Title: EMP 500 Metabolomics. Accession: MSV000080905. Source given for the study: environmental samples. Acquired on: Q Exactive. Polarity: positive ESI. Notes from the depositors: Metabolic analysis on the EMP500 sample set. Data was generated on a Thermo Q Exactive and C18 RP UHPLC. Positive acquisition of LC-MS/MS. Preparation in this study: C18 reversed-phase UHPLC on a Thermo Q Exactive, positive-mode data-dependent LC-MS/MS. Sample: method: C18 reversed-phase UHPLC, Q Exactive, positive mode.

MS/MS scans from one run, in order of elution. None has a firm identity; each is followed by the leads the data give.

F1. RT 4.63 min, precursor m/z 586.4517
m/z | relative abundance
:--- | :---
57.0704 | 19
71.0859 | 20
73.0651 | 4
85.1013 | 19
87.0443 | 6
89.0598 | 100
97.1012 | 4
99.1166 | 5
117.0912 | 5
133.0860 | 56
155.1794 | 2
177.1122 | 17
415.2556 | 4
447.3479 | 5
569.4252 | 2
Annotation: [M+NH4]+ of C29H60O10; a weak lead is CCCCCCCCCCCOCCOCCOCCOCCOCCOCCOCCOCCOCCO or something close to it. Class: Organooxygen compounds.
Annotated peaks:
- m/z 177.1122 C8H17O4+
- m/z 133.0860 C6H13O3+
- m/z 117.0912 C6H13O2+
- m/z 99.1166 C7H15+
- m/z 89.0598 C4H9O2+
- m/z 87.0443 C4H7O2+
- m/z 85.1013 C6H13+
- m/z 73.0651 C4H9O+
- m/z 71.0859 C5H11+
- m/z 57.0704 C4H9+
Structure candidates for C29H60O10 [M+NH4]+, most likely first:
- CCCCCCCCCCCOCCOCCOCCOCCOCCOCCOCCOCCOCCO (62%)
- not listed (38%)

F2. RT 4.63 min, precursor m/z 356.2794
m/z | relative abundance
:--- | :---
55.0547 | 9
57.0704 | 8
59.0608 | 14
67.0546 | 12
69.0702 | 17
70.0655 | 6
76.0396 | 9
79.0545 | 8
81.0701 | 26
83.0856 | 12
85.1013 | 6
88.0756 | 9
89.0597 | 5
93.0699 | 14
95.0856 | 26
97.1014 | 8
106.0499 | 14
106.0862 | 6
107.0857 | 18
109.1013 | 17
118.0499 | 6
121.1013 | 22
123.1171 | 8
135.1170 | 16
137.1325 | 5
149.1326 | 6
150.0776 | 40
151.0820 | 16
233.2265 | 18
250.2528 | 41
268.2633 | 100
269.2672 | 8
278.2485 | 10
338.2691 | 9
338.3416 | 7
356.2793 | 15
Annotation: C20H38NO4+; most likely C20H37NO4 as [M+H]+. No structure assigned.
Annotated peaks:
- m/z 356.2793 C20H38NO4+ precursor
- m/z 338.2691 C20H36NO3+ loss of H2O
- m/z 278.2485 C18H32NO+ loss of C2H6O3
- m/z 268.2633 C17H34NO+ loss of C3H4O3
- m/z 250.2528 C17H32N+
- m/z 233.2265 C17H29+
- m/z 149.1326 C11H17+
- m/z 137.1325 C10H17+
- m/z 135.1170 C10H15+
- m/z 123.1171 C9H15+
- m/z 121.1013 C9H13+
- m/z 118.0499 C4H8NO3+
- m/z 109.1013 C8H13+
- m/z 107.0857 C8H11+
- m/z 106.0862 C4H12NO2+
- m/z 106.0499 C3H8NO3+
- m/z 97.1014 C7H13+
- m/z 95.0856 C7H11+
- m/z 93.0699 C7H9+
- m/z 88.0756 C4H10NO+
- m/z 85.1013 C6H13+
- m/z 83.0856 C6H11+
- m/z 81.0701 C6H9+
- m/z 79.0545 C6H7+
- m/z 76.0396 C2H6NO2+
- m/z 70.0655 C4H8N+
- m/z 69.0702 C5H9+
- m/z 67.0546 C5H7+
- m/z 57.0704 C4H9+
- m/z 55.0547 C4H7+

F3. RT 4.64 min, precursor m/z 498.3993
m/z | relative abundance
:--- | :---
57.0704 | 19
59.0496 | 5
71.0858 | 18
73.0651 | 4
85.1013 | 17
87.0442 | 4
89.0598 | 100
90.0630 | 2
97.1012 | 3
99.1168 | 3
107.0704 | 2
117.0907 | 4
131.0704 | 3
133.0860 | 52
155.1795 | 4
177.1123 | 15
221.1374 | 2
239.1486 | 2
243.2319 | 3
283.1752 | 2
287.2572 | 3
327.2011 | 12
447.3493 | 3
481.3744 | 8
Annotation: [M+NH4]+ of C25H52O8; a weak lead is CCCCCCCCCCCOCCOCCOCCOCCOCCOCCOCCO or something close to it. Class: Organooxygen compounds.
Annotated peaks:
- m/z 481.3744 C25H53O8+ loss of NH3
- m/z 327.2011 C14H31O8+
- m/z 177.1123 C8H17O4+
- m/z 133.0860 C6H13O3+
- m/z 89.0598 C4H9O2+
- m/z 85.1013 C6H13+
- m/z 73.0651 C4H9O+
- m/z 71.0858 C5H11+
- m/z 59.0496 C3H7O+
- m/z 57.0704 C4H9+
Structure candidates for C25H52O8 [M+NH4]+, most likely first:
- CCCCCCCCCCCOCCOCCOCCOCCOCCOCCOCCO (54%)
- not listed (46%)

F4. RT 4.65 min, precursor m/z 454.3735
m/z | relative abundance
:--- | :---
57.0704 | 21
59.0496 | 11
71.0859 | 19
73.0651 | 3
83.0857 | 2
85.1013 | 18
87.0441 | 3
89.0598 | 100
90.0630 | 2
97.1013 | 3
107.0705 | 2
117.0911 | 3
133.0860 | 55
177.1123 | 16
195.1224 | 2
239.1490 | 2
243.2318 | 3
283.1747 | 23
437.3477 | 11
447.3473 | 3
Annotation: [M+NH4]+ of C23H48O7; a weak lead is CCCCCCCCCCCOCCOCCOCCOCCOCCOCCO or something close to it. Class: Organooxygen compounds.
Annotated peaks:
- m/z 437.3477 C23H49O7+ loss of NH3
- m/z 283.1747 C12H27O7+
- m/z 177.1123 C8H17O4+
- m/z 133.0860 C6H13O3+
- m/z 89.0598 C4H9O2+
- m/z 85.1013 C6H13+
- m/z 71.0859 C5H11+
- m/z 59.0496 C3H7O+
- m/z 57.0704 C4H9+
Structure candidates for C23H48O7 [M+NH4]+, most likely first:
- CCCCCCCCCCCOCCOCCOCCOCCOCCOCCO (67%)
- not listed (33%)

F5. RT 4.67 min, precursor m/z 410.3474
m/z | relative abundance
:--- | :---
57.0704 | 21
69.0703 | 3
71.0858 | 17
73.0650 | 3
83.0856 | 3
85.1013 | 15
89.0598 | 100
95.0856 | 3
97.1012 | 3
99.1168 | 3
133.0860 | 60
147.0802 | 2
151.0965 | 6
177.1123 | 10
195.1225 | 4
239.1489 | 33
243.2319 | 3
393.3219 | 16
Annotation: [M+NH4]+ of C21H44O6; a weak lead is 2-[2-[2-[2-(2-undecoxyethoxy)ethoxy]ethoxy]ethoxy]ethanol, CCCCCCCCCCCOCCOCCOCCOCCOCCO or something close to it. Class: Organooxygen compounds.
Annotated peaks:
- m/z 393.3219 C21H45O6+ loss of NH3
- m/z 239.1489 C10H23O6+
- m/z 151.0965 C6H15O4+
- m/z 85.1013 C6H13+
- m/z 71.0858 C5H11+
- m/z 57.0704 C4H9+
Structure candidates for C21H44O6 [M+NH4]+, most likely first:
- 2-[2-[2-[2-(2-undecoxyethoxy)ethoxy]ethoxy]ethoxy]ethanol, CCCCCCCCCCCOCCOCCOCCOCCOCCO (58%)
- CC(C)CCCCCCCCOCCOCCOCCOCCOCCO (6%)
- CCCCCCCC(C)CCOCCOCCOCCOCCOCCO (5%)
- CCC(C)CCCCCCCOCCOCCOCCOCCOCCO (5%)
- not listed (26%)

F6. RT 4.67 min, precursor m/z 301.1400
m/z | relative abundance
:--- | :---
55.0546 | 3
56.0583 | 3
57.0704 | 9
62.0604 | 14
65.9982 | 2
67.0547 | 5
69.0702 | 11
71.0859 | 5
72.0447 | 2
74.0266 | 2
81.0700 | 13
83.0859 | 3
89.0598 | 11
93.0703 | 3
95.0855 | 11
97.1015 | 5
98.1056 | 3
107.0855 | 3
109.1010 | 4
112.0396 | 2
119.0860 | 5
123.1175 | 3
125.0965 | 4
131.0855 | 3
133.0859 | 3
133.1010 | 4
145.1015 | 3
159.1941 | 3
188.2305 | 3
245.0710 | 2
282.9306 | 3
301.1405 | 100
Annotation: Ion formula probably C16H22NaO4+. A better scan would help confirm this.
Annotated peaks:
- m/z 301.1405 C16H22NaO4+ precursor
- m/z 145.1015 C11H13+
- m/z 133.1010 C10H13+
- m/z 131.0855 C10H11+
- m/z 125.0965 C8H13O+
- m/z 123.1175 C9H15+
- m/z 119.0860 C9H11+
- m/z 109.1010 C8H13+
- m/z 107.0855 C8H11+
- m/z 97.1015 C7H13+
- m/z 95.0855 C7H11+
- m/z 93.0703 C7H9+
- m/z 83.0859 C6H11+
- m/z 81.0700 C6H9+
- m/z 71.0859 C5H11+
- m/z 69.0702 C5H9+
- m/z 67.0547 C5H7+
- m/z 57.0704 C4H9+
- m/z 55.0546 C4H7+

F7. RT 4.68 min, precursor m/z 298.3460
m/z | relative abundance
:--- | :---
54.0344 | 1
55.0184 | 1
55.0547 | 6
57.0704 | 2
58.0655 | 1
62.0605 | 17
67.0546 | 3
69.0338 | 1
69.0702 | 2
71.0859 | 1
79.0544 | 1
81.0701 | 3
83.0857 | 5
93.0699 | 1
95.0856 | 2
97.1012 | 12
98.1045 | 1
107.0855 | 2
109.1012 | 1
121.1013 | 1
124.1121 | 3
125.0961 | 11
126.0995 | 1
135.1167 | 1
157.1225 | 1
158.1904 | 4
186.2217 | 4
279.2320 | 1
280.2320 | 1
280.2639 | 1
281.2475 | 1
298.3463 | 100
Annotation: Ion formula probably C20H44N+. A better scan would help confirm this.

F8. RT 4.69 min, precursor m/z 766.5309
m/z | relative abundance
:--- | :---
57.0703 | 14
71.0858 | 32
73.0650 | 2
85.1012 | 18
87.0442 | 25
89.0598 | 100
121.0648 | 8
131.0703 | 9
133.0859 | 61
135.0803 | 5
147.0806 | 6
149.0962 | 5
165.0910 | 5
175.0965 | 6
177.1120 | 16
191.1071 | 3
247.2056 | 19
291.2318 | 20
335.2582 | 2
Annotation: [M+NH4]+ of C39H72O13; a weak lead is CCCCCCCCCc1ccc(OCCOCCOCCOCCOCCOCCOCCOCCOCCOCCOCCOCCO)cc1 or something close to it.
Annotated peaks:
- m/z 291.2318 C19H31O2+
- m/z 247.2056 C17H27O+
- m/z 177.1120 C8H17O4+
- m/z 175.0965 C8H15O4+
- m/z 165.0910 C10H13O2+
- m/z 149.0962 C10H13O+
- m/z 147.0806 C10H11O+
- m/z 135.0803 C9H11O+
- m/z 133.0859 C6H13O3+
- m/z 131.0703 C6H11O3+
- m/z 121.0648 C8H9O+
- m/z 89.0598 C4H9O2+
- m/z 87.0442 C4H7O2+
- m/z 85.1012 C6H13+
- m/z 71.0858 C5H11+
- m/z 57.0703 C4H9+
Structure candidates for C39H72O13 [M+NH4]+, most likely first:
- CCCCCCCCCc1ccc(OCCOCCOCCOCCOCCOCCOCCOCCOCCOCCOCCOCCO)cc1 (33%)
- CCCCCCC(C)(C)c1ccc(OCCOCCOCCOCCOCCOCCOCCOCCOCCOCCOCCOCCO)cc1 (4%)
- not listed (63%)

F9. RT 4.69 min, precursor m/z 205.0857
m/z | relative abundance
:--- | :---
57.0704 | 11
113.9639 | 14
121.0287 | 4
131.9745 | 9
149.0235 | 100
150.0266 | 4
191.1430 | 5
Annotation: Likely Monobutyl phthalate, CCCCOC(=O)c1ccccc1C(=O)O (C12H14O4, [M+H-H2O]+). Class: Benzene and substituted derivatives.
Annotated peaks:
- m/z 149.0235 C8H5O3+ loss of C4H8
- m/z 57.0704 C4H9+
Structure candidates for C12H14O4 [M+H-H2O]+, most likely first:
- Monobutyl phthalate, CCCCOC(=O)c1ccccc1C(=O)O (72%)
- not listed (28%)

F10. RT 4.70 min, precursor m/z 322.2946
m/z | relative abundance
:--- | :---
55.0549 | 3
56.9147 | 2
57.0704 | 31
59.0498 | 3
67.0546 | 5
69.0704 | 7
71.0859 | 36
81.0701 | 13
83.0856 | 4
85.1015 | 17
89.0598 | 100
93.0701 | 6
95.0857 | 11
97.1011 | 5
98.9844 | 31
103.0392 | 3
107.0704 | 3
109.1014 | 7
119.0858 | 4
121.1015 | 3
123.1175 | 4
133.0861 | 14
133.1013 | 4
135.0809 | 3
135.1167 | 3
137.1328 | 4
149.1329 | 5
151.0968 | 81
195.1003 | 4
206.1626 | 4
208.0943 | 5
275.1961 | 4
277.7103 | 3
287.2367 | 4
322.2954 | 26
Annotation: [M+NH4]+ of C17H36O4; a weak lead is 2-[2-(2-undecoxyethoxy)ethoxy]ethanol, CCCCCCCCCCCOCCOCCOCCO or something close to it. Class: Organooxygen compounds.
Annotated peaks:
- m/z 322.2954 C17H40NO4+ precursor
- m/z 151.0968 C6H15O4+
- m/z 149.1329 C11H17+
- m/z 109.1014 C8H13+
- m/z 97.1011 C7H13+
- m/z 95.0857 C7H11+
- m/z 93.0701 C7H9+
- m/z 85.1015 C6H13+
- m/z 83.0856 C6H11+
- m/z 81.0701 C6H9+
- m/z 71.0859 C5H11+
- m/z 69.0704 C5H9+
- m/z 67.0546 C5H7+
- m/z 57.0704 C4H9+
Structure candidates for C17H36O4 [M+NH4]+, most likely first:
- 2-[2-(2-undecoxyethoxy)ethoxy]ethanol, CCCCCCCCCCCOCCOCCOCCO (69%)
- not listed (31%)

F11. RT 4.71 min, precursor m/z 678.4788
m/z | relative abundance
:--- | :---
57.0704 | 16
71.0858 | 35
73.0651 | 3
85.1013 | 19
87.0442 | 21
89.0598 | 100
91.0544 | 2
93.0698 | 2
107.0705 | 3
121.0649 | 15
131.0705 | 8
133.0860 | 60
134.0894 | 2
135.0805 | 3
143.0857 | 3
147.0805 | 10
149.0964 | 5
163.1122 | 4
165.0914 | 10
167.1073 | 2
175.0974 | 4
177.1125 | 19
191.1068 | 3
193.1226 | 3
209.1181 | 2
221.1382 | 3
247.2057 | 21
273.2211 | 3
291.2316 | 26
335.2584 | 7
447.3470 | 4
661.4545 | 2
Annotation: [M+NH4]+ of C35H64O11; a weak lead is CCCCCCCCCc1ccc(OCCOCCOCCOCCOCCOCCOCCOCCOCCOCCO)cc1 or something close to it. Class: Phenol ethers.
Annotated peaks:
- m/z 335.2584 C21H35O3+
- m/z 291.2316 C19H31O2+
- m/z 247.2057 C17H27O+
- m/z 177.1125 C8H17O4+
- m/z 175.0974 C8H15O4+
- m/z 165.0914 C10H13O2+
- m/z 163.1122 C11H15O+
- m/z 149.0964 C10H13O+
- m/z 147.0805 C10H11O+
- m/z 133.0860 C6H13O3+
- m/z 131.0705 C6H11O3+
- m/z 121.0649 C8H9O+
- m/z 89.0598 C4H9O2+
- m/z 87.0442 C4H7O2+
- m/z 85.1013 C6H13+
- m/z 71.0858 C5H11+
- m/z 57.0704 C4H9+
Structure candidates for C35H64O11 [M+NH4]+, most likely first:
- CCCCCCCCCc1ccc(OCCOCCOCCOCCOCCOCCOCCOCCOCCOCCO)cc1 (18%)
- CCCCCCC(C)(C)c1ccc(OCCOCCOCCOCCOCCOCCOCCOCCOCCOCCO)cc1 (14%)
- CC(C)CC(C)CC(C)c1ccc(OCCOCCOCCOCCOCCOCCOCCOCCOCCOCCO)cc1 (6%)
- not listed (62%)

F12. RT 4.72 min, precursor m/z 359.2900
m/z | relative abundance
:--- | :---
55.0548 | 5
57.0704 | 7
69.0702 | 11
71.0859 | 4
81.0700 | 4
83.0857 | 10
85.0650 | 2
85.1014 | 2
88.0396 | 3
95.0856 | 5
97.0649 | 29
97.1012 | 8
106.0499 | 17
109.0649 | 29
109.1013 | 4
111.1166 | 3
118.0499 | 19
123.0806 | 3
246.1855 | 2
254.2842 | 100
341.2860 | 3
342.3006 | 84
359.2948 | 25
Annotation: By mass alone: 118.0499 C4H8NO3+, 109.0649 C7H9O+, 106.0499 C3H8NO3+, 97.1012 C7H13+, 97.0649 C6H9O+, 83.0857 C6H11+, 69.0702 C5H9+, 57.0704 C4H9+. No formula scored well. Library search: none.

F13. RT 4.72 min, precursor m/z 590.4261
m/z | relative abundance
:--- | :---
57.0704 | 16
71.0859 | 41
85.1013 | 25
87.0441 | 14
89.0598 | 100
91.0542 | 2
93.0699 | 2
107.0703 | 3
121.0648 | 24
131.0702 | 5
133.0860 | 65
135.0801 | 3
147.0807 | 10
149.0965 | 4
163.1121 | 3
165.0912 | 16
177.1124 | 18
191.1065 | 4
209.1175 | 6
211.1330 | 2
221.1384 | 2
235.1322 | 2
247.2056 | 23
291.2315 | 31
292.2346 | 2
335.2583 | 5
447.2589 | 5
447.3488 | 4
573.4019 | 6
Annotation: [M+NH4]+ of C31H56O9; a weak lead is CCCCCCCCCc1ccc(OCCOCCOCCOCCOCCOCCOCCOCCO)cc1 or something close to it. Class: Phenol ethers.
Annotated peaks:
- m/z 573.4019 C31H57O9+ loss of NH3
- m/z 447.2589 C22H39O9+
- m/z 291.2315 C19H31O2+
- m/z 247.2056 C17H27O+
- m/z 209.1175 C12H17O3+
- m/z 165.0912 C10H13O2+
- m/z 147.0807 C10H11O+
- m/z 131.0702 C6H11O3+
- m/z 121.0648 C8H9O+
- m/z 87.0441 C4H7O2+
- m/z 85.1013 C6H13+
- m/z 71.0859 C5H11+
- m/z 57.0704 C4H9+
Structure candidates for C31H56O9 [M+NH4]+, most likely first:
- CCCCCCCCCc1ccc(OCCOCCOCCOCCOCCOCCOCCOCCO)cc1 (30%)
- CCCCCCC(C)(C)c1ccc(OCCOCCOCCOCCOCCOCCOCCOCCO)cc1 (20%)
- not listed (50%)

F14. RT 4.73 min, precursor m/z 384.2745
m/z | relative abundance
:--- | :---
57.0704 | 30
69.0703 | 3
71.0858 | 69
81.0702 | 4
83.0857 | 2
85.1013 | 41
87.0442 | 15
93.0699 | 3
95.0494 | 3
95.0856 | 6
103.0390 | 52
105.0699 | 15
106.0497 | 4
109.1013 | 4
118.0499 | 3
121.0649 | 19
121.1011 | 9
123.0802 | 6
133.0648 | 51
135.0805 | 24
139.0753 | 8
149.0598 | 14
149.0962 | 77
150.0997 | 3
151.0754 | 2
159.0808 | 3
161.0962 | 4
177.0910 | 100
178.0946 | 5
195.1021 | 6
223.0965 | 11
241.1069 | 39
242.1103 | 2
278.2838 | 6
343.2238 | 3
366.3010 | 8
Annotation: C21H38NO5+; most likely C21H34O5 as [M+NH4]+. No structure assigned.
Annotated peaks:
- m/z 278.2838 C19H36N+
- m/z 241.1069 C12H17O5+
- m/z 195.1021 C11H15O3+
- m/z 177.0910 C11H13O2+
- m/z 149.0962 C10H13O+
- m/z 149.0598 C9H9O2+
- m/z 139.0753 C8H11O2+
- m/z 135.0805 C9H11O+
- m/z 133.0648 C9H9O+
- m/z 123.0802 C8H11O+
- m/z 121.1011 C9H13+
- m/z 121.0649 C8H9O+
- m/z 109.1013 C8H13+
- m/z 105.0699 C8H9+
- m/z 103.0390 C4H7O3+
- m/z 95.0856 C7H11+
- m/z 87.0442 C4H7O2+
- m/z 85.1013 C6H13+
- m/z 71.0858 C5H11+
- m/z 57.0704 C4H9+

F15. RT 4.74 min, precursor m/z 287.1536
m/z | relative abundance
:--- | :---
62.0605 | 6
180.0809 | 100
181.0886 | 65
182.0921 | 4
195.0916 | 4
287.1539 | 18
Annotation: C20H19N2+; most likely C20H18N2 as [M+H]+. No structure assigned.
Annotated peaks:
- m/z 287.1539 C20H19N2+ precursor
- m/z 181.0886 C13H11N+•
- m/z 180.0809 C13H10N+

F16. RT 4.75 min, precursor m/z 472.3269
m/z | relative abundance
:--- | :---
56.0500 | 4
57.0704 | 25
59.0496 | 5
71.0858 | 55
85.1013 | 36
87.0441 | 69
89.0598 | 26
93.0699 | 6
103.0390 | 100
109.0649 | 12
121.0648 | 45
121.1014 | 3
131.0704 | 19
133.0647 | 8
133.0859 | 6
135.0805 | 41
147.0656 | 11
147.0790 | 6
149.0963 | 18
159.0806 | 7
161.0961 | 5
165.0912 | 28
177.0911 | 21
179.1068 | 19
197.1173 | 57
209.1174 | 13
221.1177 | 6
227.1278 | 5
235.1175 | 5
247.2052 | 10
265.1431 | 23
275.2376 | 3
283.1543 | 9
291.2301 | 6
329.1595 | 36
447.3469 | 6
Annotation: [M+NH4]+ of C25H42O7; a weak lead is CCCCCCCCCc1ccc(OCCOCCOCCOCCOCC(=O)O)cc1 or something close to it.
Annotated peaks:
- m/z 329.1595 C16H25O7+
- m/z 283.1543 C15H23O5+
- m/z 247.2052 C17H27O+
- m/z 235.1175 C10H19O6+
- m/z 227.1278 C12H19O4+
- m/z 221.1177 C13H17O3+
- m/z 209.1174 C12H17O3+
- m/z 197.1173 C11H17O3+
- m/z 179.1068 C11H15O2+
- m/z 177.0911 C11H13O2+
- m/z 165.0912 C10H13O2+
- m/z 161.0961 C11H13O+
- m/z 159.0806 C11H11O+
- m/z 149.0963 C10H13O+
- m/z 147.0656 C6H11O4+
- m/z 135.0805 C9H11O+
- m/z 133.0647 C9H9O+
- m/z 131.0704 C6H11O3+
- m/z 121.0648 C8H9O+
- m/z 109.0649 C7H9O+
- m/z 103.0390 C4H7O3+
- m/z 93.0699 C7H9+
- m/z 87.0441 C4H7O2+
- m/z 85.1013 C6H13+
- m/z 71.0858 C5H11+
- m/z 59.0496 C3H7O+
- m/z 57.0704 C4H9+
Structure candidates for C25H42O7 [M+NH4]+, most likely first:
- CCCCCCCCCc1ccc(OCCOCCOCCOCCOCC(=O)O)cc1 (21%)
- CCC(C)CCC(CC)c1ccc(OCCOCCOCCOCCOCC(=O)O)cc1 (9%)
- CCCCCCC(C)(C)c1ccc(OCCOCCOCCOCCOCC(=O)O)cc1 (in silico) (5%)
- not listed (65%)
